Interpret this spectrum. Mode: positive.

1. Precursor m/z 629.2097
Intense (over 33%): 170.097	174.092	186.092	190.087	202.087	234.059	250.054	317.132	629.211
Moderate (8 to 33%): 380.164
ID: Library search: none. No formula scored well. RT = 24.7 min

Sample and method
Source given for the study: environmental samples
Study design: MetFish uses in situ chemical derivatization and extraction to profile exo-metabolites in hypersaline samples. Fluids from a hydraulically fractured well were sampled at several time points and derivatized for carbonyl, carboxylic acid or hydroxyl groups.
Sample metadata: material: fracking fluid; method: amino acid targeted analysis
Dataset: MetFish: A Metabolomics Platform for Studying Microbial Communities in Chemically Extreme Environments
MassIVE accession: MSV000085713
